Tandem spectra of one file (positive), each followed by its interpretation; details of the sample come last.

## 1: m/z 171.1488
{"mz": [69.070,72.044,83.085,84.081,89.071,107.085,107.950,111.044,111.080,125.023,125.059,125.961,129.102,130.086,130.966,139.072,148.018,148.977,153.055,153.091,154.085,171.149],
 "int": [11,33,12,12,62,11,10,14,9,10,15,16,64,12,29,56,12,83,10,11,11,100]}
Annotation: Likely formula C9H18N2O ([M+H]+, ion C9H19N2O+). Retention 0.5 min.

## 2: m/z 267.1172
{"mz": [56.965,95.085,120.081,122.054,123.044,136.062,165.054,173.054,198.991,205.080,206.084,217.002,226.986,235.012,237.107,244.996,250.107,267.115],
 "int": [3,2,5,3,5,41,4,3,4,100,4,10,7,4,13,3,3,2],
 "label": ["","","","","","C5H6N5+","","","","C6H10N6NaO+ (C2H6O2 lost)","","","","","C7H14N6NaO2+ (CH2O lost)","","","precursor"]}
Annotation: Likely formula C8H16N6O3 ([M+Na]+, ion C8H16N6NaO3+). A better scan would help confirm this. Retention 0.5 min.
Candidates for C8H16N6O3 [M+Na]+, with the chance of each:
  0.34 COCN(COC)c1nc(N)nc(NCO)n1
  0.07 COCNc1nc(NCO)nc(NCOC)n1
  0.04 COCNc1nc(N)nc(N(CO)COC)n1
  0.55 something else

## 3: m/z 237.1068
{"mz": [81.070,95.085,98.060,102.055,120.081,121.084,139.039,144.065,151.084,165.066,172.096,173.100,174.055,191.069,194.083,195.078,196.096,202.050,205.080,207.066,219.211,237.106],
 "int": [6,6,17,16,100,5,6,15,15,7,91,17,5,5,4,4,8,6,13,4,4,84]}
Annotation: Tentative composition C7H14N6NaO2+. This ion alone may not settle the call. Retention 0.5 min.

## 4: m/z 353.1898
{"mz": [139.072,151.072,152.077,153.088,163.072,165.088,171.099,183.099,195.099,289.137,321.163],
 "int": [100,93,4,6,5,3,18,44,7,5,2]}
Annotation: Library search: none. No confident formula. Retention 0.5 min.

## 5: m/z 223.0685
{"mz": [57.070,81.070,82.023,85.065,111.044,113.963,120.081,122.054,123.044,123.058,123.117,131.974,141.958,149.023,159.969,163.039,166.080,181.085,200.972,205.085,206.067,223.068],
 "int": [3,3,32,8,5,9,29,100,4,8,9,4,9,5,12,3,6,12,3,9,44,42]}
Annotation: Ion formula C8H12N2NaO4+; adduct and structure open. This ion alone may not settle the call. Retention 0.5 min.

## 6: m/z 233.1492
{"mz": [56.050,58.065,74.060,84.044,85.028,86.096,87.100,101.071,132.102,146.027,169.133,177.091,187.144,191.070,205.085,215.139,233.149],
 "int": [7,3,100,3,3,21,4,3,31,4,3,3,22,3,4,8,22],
 "label": ["C3H6N+","","C3H8NO+","","","C5H12N+","","","C6H14NO2+","","","","C9H19N2O2+ (CH2O2 lost)","","","C10H19N2O3+ (H2O lost)","precursor"]}
Annotation: Likely formula C10H20N2O4 ([M+H]+, ion C10H21N2O4+). Class: Carboxylic acids and derivatives. Retention 0.6 min.
Candidates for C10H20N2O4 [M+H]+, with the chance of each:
  0.30 Threonylleucine, CC(C)CC(NC(=O)C(N)C(C)O)C(=O)O
  0.10 Thr-Ile, CCC(C)C(NC(=O)C(N)C(C)O)C(=O)O
  0.60 something else

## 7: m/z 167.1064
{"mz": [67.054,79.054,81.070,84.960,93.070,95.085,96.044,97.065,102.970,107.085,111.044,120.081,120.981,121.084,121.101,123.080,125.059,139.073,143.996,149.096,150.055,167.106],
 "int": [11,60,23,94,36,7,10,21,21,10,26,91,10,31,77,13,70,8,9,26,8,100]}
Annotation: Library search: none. No confident formula. Neutral losses: H2O to 149.096, C3H6 to 125.059, CH2O2 to 121.101, C4H8 to 111.044. Low-mass fragments fit 149.096 C10H13O+, 125.059 C7H9O2+, 123.080 C8H11O+, 121.101 C9H13+, 120.081 C8H10N+, 111.044 C6H7O2+, 107.085 C8H11+, 97.065 C6H9O+, 96.044 C5H6NO+, 95.085 C7H11+, 93.070 C7H9+, 81.070 C6H9+, 79.054 C6H7+, 67.054 C5H7+. Commonly read as 120.081 (phenylalanine immonium), though other structures fit. Retention 0.6 min.

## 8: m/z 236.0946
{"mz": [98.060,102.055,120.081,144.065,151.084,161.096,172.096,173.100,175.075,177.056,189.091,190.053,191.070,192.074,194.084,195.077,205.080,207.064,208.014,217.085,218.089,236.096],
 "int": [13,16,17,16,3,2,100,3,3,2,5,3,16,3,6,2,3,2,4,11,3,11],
 "label": ["C5H8NO+","C4H8NO2+","C8H10N+","C6H10NO3+ (C3H8OS lost)","","","C8H14NO3+ (CH4OS lost)","","","","","","","","C7H16NO3S+ (C2H2O lost)","","","","","","","precursor"]}
Annotation: Likely formula C9H17NO4S ([M+H]+, ion C9H18NO4S+). Class: Carboxylic acids and derivatives. Retention 0.6 min.
Candidates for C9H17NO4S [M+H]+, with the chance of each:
  0.15 CCOC(=O)C(CCS(C)=O)NC(C)=O (in silico)
  0.04 CSCCC(NC(C)=O)C(=O)OCCO (in silico)
  0.81 something else

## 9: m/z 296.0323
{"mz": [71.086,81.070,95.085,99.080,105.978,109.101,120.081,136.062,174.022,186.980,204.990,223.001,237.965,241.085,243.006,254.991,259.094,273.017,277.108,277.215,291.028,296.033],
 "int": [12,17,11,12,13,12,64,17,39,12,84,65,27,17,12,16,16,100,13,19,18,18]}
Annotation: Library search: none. No confident formula. Low-mass fragments fit 120.081 C8H10N+, 95.085 C7H11+, 81.070 C6H9+, 71.086 C5H11+. Commonly read as 120.081 (phenylalanine immonium), though other structures fit. Retention 0.6 min.

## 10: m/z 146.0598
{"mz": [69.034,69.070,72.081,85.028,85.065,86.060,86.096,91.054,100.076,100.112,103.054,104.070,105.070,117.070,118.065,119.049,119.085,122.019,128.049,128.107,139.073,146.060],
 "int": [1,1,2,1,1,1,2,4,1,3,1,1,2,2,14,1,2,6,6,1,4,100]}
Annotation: Ion formula C9H8NO+; adduct and structure open. Retention 0.6 min.

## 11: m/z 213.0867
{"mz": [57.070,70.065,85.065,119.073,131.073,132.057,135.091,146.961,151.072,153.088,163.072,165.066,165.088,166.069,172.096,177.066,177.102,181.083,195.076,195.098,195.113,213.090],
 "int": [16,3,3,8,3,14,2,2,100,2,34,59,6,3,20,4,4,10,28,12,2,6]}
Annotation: Tentatively NC(CO)C(O)c1ccc([N+](=O)[O-])cc1 (C9H12N2O4, [M+H]+). Retention 0.6 min.

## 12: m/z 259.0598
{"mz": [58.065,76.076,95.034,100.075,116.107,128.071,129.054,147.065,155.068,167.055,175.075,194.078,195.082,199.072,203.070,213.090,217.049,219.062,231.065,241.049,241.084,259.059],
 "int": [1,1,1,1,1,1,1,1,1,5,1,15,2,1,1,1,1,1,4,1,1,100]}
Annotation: Likely formula C14H10O5 ([M+H]+, ion C14H11O5+). Retention 0.6 min.

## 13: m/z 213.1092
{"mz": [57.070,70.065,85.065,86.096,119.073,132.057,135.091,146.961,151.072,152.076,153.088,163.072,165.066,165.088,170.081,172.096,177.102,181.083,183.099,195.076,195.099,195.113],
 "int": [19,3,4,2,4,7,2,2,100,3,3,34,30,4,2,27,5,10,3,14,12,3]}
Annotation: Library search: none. No confident formula. Neutral losses: H2O to 195.099, CH4O to 181.083. Low-mass fragments fit 172.096 C8H14NO3+, 57.070 C4H9+. Retention 0.6 min.

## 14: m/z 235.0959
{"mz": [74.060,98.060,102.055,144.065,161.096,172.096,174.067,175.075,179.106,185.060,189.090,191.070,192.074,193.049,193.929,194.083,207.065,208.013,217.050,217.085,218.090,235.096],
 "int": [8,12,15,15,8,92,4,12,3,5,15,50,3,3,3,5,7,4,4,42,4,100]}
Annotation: Likely formula C13H14O4 ([M+H]+, ion C13H15O4+). Retention 0.6 min.

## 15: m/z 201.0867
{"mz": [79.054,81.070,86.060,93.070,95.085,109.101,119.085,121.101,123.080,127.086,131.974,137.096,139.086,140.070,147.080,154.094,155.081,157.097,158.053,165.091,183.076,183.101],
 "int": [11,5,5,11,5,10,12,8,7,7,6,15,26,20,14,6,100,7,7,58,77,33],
 "label": ["C6H7+","C6H9+","C4H8NO+","C7H9+","C7H11+","","","","","C6H11N2O+ (C2H2O3 lost)","","","C7H11N2O+ (CH2O3 lost)","C7H10NO2+ (CH3NO2 lost)","","","C7H11N2O2+ (CH2O2 lost)","C7H13N2O2+ (CO2 lost)","","","C8H11N2O3+ (H2O lost)",""]}
Annotation: Likely formula C8H12N2O4 ([M+H]+, ion C8H13N2O4+). Retention 0.6 min.

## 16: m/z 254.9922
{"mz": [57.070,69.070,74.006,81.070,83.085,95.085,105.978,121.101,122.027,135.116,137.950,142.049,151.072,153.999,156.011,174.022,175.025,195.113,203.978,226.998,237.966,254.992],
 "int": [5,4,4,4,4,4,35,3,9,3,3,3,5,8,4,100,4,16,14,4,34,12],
 "label": ["C4H9+","C5H9+","C2H4NS+","C6H9+","C6H11+","","C2H4NS2+","","C3H8NO2S+","","","","","C3H8NO2S2+","","C6H8NO3S+ (H3NS2 lost)","","","C6H6NO3S2+ (H5NS lost)","","C6H8NO3S3+ (NH3 lost)","precursor"]}
Annotation: Likely formula C6H10N2O3S3 ([M+H]+, ion C6H11N2O3S3+). Retention 0.6 min.
Candidates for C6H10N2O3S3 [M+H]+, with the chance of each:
  0.11 NC1CSSSCC(C(=O)O)NC1=O (in silico)
  0.89 something else

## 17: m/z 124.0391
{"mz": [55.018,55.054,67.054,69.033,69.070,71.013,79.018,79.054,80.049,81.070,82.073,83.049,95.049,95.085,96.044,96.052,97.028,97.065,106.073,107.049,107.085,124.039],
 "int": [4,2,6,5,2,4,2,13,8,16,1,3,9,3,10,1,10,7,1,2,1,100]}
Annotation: Ion formula C6H6NO2+; adduct and structure open. Retention 0.6 min.

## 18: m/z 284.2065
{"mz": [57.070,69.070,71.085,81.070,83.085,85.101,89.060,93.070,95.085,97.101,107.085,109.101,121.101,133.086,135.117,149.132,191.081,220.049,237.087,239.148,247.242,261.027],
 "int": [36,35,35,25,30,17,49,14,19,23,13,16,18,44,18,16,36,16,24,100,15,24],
 "label": ["C4H9+","C5H9+","C5H11+","C6H9+","C6H11+","C6H13+","C4H9O2+","C7H9+","C7H11+","C7H13+","C8H11+","C8H13+","C9H13+","C6H13O3+","C10H15+","C11H17+","","","","C10H23O6+ (C2H7N lost)","",""]}
Annotation: Likely formula C12H26O6 ([M+NH4]+, ion C12H30NO6+). Retention 0.6 min.

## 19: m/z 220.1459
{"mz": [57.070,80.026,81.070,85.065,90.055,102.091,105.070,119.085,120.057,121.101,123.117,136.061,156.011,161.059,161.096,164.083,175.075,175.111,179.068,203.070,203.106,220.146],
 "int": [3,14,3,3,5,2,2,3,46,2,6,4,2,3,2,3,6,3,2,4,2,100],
 "label": ["C4H9+","C2H7ClN+","C6H9+","C5H9O+","","C5H12NO+","","","C5H11ClN+","","C9H15+ (C2H8ClNO lost)","","","","","C7H15ClNO+ (C4H8 lost)","","","","","","precursor"]}
Annotation: Likely formula C11H22ClNO ([M+H]+, ion C11H23ClNO+). Retention 0.7 min.
Candidates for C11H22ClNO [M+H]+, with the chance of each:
  0.21 CC1(C)CC(O)CC(C)(C)N1CCCl (in silico)
  0.79 something else

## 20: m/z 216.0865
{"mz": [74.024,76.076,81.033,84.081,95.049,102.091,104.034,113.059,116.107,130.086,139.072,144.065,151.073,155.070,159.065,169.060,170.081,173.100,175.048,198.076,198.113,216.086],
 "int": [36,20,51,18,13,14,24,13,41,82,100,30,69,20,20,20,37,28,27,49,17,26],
 "label": ["C2H4NO2+","C3H10NO+","C5H5O+","C5H10N+","C6H7O+","C5H12NO+","C3H6NO3+","C6H9O2+","C6H14NO+ (C3O4 lost)","C6H12NO2+ (C3H2O3 lost)","","C6H10NO3+ (C3H4O2 lost)","","C8H11O3+ (CH3NO2 lost)","C7H11O4+ (C2H3NO lost)","","C8H12NO3+ (CH2O2 lost)","","","C9H12NO4+ (H2O lost)","","precursor"]}
Annotation: Likely formula C9H13NO5 ([M+H]+, ion C9H14NO5+). Retention 0.7 min.

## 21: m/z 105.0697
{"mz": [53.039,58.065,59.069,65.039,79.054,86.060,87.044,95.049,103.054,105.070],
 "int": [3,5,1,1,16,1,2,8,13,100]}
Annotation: Ion formula C8H9+; adduct and structure open. Retention 0.7 min.

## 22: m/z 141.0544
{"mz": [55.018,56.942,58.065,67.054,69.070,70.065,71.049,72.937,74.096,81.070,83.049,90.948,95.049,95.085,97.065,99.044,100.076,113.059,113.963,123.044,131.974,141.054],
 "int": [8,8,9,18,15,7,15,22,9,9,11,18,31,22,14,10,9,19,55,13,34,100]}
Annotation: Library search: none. No confident formula. Neutral losses: CO to 113.059, CO2 to 97.065, CH2O2 to 95.049, C2H2O3 to 67.054. Low-mass fragments fit 123.044 C7H7O2+, 113.059 C6H9O2+, 99.044 C5H7O2+, 97.065 C6H9O+, 95.049 C6H7O+, 83.049 C5H7O+, 81.070 C6H9+, 74.096 C4H12N+, 71.049 C4H7O+, 69.070 C5H9+, 67.054 C5H7+, 55.018 C3H3O+. Retention 0.7 min.

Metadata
Species: Alternaria
Instrument: Q Exactive
Preparation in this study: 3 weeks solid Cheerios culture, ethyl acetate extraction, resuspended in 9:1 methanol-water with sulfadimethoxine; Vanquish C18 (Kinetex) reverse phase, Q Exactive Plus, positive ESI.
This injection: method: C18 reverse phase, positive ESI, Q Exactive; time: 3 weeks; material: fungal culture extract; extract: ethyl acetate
Study: Chemical and Genetic Fungal Diversity
